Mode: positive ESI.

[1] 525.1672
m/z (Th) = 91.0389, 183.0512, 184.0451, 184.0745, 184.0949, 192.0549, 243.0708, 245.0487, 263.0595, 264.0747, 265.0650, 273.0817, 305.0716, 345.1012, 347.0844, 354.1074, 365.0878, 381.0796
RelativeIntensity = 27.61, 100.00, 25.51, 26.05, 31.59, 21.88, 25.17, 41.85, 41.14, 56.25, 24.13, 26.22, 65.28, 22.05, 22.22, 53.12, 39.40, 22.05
Neutral losses: C6H12O6 to 345.1012. Small ions: 91.0389 C3H7O3+. Retention 0.3 min.

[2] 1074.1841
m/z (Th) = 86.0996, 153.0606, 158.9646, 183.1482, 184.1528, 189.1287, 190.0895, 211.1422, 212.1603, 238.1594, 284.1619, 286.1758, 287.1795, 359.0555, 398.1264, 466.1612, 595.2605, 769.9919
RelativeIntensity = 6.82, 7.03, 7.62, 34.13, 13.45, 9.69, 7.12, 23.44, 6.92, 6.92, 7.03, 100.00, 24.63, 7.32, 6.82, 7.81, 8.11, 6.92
Unknown. Retention 3.8 min.

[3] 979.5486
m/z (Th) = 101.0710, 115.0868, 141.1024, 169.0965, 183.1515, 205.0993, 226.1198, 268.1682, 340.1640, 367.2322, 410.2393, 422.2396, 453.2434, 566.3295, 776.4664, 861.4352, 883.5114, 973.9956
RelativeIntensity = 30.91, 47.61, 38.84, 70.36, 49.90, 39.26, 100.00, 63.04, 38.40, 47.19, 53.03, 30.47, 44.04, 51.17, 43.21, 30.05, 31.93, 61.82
Neutral losses: C8H13NO5 to 776.4664. Small ions: 115.0868 C5H11N2O+, 101.0710 C4H9N2O+. Retention 4.5 min.

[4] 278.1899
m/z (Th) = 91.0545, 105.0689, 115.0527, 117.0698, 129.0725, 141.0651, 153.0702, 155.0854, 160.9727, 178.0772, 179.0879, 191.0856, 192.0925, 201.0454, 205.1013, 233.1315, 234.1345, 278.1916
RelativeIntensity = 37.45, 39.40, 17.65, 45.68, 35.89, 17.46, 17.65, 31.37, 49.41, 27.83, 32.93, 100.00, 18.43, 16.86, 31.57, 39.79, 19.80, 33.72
Composition C20H24N+; not identified further. Some main peaks are unassigned, so the spectrum may be mixed. Retention 4.9 min.

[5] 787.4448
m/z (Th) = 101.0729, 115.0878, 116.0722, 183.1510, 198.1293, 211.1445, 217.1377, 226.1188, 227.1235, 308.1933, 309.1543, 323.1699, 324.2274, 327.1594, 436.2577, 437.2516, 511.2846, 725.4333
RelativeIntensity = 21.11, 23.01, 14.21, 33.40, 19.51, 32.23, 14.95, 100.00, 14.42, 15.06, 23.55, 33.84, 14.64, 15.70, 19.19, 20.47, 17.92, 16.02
Small ions: 116.0722 C5H10NO2+, 115.0878 C5H11N2O+. Retention 4.9 min.

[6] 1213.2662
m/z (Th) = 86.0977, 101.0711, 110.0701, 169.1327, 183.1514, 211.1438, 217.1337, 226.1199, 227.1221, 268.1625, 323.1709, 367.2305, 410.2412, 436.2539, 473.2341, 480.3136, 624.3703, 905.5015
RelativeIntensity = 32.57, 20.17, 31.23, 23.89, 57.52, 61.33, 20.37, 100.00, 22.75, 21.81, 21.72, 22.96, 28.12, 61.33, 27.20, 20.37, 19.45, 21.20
Small ions: 101.0711 C4H9N2O+, 86.0977 C5H12N+. Retention 4.9 min.

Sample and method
Source: Homo sapiens
Instrument: maXis
Material: breast milk
Method: RPLC positive mode, maXis impact HD
Data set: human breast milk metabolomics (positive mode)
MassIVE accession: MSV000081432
